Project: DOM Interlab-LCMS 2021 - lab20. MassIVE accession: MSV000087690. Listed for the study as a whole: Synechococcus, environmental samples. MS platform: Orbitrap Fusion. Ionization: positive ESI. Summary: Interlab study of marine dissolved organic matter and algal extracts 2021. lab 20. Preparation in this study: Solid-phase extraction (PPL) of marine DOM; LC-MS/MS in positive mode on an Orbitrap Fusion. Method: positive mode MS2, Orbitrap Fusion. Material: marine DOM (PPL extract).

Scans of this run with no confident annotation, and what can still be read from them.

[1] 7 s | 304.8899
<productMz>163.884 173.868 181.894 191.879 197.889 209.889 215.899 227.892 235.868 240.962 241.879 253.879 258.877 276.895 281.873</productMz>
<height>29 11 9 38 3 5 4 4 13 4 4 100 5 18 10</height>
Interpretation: Likely inorganic or metal-containing ion. Confidence 0.80.

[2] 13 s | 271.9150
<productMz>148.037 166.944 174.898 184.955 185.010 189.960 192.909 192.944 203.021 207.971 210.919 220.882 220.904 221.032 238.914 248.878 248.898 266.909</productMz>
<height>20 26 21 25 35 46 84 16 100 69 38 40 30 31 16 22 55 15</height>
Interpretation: Likely inorganic or metal-containing ion. Confidence 0.80.

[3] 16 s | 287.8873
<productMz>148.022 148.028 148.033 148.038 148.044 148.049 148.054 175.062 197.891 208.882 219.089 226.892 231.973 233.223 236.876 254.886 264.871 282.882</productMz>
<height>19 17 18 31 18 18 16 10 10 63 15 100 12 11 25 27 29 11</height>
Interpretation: Likely inorganic or metal-containing ion. Confidence 0.80.

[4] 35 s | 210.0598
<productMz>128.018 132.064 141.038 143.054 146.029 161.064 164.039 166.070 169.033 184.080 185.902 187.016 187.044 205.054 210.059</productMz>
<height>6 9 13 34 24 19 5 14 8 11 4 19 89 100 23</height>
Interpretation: Neutral losses: CO2 to 166.070. By mass alone: 132.064 C5H10NO3+. No formula scored well. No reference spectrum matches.

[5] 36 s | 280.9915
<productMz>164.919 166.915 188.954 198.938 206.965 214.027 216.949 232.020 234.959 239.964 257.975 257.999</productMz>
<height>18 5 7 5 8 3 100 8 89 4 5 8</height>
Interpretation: Likely inorganic or metal-containing ion. Confidence 0.80.

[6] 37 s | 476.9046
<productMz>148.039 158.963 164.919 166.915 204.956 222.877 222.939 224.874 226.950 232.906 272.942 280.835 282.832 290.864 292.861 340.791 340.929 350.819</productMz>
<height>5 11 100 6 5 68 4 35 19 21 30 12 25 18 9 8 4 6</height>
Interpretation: Likely inorganic or metal-containing ion. Confidence 0.80.

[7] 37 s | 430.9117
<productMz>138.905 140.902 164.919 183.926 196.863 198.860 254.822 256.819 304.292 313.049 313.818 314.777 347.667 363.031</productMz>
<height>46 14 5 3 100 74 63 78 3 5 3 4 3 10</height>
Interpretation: Likely inorganic or metal-containing ion. Confidence 0.80.

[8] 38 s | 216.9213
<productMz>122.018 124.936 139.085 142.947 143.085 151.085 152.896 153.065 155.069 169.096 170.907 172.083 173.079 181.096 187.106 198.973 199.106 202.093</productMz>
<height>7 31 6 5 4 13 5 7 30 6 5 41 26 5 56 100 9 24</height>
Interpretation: No formula scored well. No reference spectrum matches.

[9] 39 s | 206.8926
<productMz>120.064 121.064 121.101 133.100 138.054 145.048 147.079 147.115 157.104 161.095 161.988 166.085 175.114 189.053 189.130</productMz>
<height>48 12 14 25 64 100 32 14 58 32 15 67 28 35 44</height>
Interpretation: No formula scored well. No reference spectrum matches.

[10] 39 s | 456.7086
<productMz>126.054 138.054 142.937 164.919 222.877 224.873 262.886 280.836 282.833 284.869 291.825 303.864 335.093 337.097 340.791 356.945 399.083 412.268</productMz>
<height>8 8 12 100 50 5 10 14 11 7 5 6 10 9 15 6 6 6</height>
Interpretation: Likely inorganic or metal-containing ion. Confidence 0.65.

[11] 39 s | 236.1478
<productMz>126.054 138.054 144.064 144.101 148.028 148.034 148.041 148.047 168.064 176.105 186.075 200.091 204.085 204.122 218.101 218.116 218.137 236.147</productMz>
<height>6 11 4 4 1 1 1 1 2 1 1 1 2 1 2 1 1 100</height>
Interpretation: By mass alone: 144.101 C7H14NO2+. No formula scored well. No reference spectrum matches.

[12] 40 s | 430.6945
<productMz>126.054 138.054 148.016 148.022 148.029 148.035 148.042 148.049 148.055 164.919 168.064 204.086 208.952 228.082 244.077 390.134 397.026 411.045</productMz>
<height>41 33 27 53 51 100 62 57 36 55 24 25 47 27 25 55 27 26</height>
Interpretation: By mass alone: 168.064 C8H10NO3+, 138.054 C7H8NO2+, 126.054 C6H8NO2+. No formula scored well. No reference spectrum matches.

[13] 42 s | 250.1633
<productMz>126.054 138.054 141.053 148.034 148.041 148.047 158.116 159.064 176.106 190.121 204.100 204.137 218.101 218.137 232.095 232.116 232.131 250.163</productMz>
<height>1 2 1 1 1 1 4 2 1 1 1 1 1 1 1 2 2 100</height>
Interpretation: Neutral losses: CH4O to 218.137. Ion formula probably C11H24NO5+. The call may need more than this one scan.

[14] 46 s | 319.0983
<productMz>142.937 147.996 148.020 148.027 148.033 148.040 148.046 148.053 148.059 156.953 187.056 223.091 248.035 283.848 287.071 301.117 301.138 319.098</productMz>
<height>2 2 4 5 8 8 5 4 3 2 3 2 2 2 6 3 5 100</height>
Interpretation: Neutral losses: CH4O to 287.071, C5H8O4 to 187.056. By mass alone: 148.059 C5H10NO4+. No formula scored well. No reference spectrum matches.

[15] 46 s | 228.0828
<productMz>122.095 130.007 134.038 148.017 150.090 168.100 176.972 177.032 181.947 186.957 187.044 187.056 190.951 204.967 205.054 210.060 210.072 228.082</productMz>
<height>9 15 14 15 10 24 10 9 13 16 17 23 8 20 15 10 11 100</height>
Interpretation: Neutral losses: H2O to 210.072. Ion formula probably C8H15NNaO5+. The call may need more than this one scan.

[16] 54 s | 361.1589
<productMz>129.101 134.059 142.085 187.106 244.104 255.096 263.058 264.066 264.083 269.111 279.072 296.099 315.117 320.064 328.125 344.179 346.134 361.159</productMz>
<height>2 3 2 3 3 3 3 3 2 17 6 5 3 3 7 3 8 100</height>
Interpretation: Neutral losses: C2H6O to 315.117. Ion C15H25N2O8+, likely [M+H]+ of C15H24N2O8; structure open. This scan alone may not settle the call. Confidence 0.88.

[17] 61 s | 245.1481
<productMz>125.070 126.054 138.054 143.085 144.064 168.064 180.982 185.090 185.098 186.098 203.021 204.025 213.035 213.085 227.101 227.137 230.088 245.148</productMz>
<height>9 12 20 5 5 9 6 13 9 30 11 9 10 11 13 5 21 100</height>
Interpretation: Neutral losses: H2O to 227.137. Ion formula probably C11H21N2O4+.

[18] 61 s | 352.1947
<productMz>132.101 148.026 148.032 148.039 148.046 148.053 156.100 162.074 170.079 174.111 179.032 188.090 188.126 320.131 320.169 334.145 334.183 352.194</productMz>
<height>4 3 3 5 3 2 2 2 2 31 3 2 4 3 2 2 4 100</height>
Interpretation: Neutral losses: H2O to 334.183. Peaks explained: 334.183 C15H28NO7+, 188.126 C9H18NO3+, 188.090 C8H14NO4+, 179.032 C9H7O4+, 174.111 C8H16NO3+, 132.101 C6H14NO2+. Ion C15H30NO8+, likely [M+H]+ of C15H29NO8; structure open. Confidence 0.79.

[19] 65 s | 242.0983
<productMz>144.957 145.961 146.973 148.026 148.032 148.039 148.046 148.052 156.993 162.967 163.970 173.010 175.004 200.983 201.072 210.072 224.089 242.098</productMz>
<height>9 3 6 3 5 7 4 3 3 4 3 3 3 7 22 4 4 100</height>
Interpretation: Neutral losses: CH4O to 210.072. Ion formula C9H17NNaO5+; adduct and structure open. Another ion of the same compound would help confirm this.

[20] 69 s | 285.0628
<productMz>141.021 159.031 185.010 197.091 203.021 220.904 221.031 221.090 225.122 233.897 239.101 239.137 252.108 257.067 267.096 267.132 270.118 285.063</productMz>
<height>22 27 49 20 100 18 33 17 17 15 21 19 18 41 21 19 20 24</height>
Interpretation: Neutral losses: CO to 257.067. No formula scored well. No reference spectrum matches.

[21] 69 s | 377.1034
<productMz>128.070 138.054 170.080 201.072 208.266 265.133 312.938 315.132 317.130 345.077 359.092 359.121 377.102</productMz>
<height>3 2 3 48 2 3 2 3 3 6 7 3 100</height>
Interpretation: Neutral losses: H2O to 359.092, CH4O to 345.077, C6H8O6 to 201.072. By mass alone: 170.080 C8H12NO3+, 128.070 C6H10NO2+. No formula scored well. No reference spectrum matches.

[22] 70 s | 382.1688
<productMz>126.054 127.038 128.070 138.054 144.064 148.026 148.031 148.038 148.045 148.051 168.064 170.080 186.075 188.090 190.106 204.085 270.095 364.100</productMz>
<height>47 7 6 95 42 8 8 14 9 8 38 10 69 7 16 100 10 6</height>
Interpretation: Main product ions: 204.085 C8H14NO5+, 186.075 C8H12NO4+, 168.064 C8H10NO3+, 144.064 C6H10NO3+, 138.054 C7H8NO2+, 126.054 C6H8NO2+. [M+H]+ of C15H27NO10; a weak lead is alpha-Fucp-(1->3)-GlcpNAcOMe, COC1OC(CO)C(O)C(OC2OC(C)C(O)C(O)C2O)C1NC(C)=O or something close to it. Likely class: Organooxygen compounds. Confidence 0.50.
Structure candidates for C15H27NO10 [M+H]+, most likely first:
  0.14 alpha-Fucp-(1->3)-GlcpNAcOMe, COC1OC(CO)C(O)C(OC2OC(C)C(O)C(O)C2O)C1NC(C)=O
  0.04 COC1OC(CO)C(OC2OC(C)C(O)C(O)C2O)C(O)C1NC(C)=O
  0.03 COC1OC(COC2OC(C)C(O)C(O)C2O)C(O)C(O)C1NC(C)=O
  0.79 not listed

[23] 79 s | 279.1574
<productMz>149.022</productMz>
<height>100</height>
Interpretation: Ion C16H23O4+, likely [M+H]+ of C16H22O4; structure open. Confidence 0.99.
Structure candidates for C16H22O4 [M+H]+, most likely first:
  0.30 Dibutyl phthalate, CCCCOC(=O)c1ccccc1C(=O)OCCCC
  0.17 Diisobutyl phthalate, CC(C)COC(=O)c1ccccc1C(=O)OCC(C)C
  0.53 not listed

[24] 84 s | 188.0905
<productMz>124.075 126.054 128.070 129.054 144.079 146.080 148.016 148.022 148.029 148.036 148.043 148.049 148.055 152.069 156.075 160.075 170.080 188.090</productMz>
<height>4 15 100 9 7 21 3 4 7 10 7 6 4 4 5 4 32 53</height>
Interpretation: Neutral losses: H2O to 170.080, C2H2O to 146.080, C2H4O2 to 128.070. Peaks explained: 170.080 C8H12NO3+, 146.080 C6H12NO3+, 129.054 C6H9O3+, 128.070 C6H10NO2+, 126.054 C6H8NO2+, 124.075 C7H10NO+. Ion C8H14NO4+, likely [M+H]+ of C8H13NO4; structure open. Confidence 0.71.

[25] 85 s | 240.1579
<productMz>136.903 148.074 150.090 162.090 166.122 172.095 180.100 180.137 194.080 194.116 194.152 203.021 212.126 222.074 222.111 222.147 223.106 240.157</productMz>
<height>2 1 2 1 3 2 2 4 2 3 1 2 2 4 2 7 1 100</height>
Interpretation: Neutral losses: H2O to 222.147, C2H6O to 194.116, C2H4O2 to 180.137, C5H8 to 172.095. Assigned ions: 222.147 C13H20NO2+, 180.137 C11H18NO+, 166.122 C10H16NO+. Ion C13H22NO3+, likely [M+H]+ of C13H21NO3; structure open. Confidence 0.78.
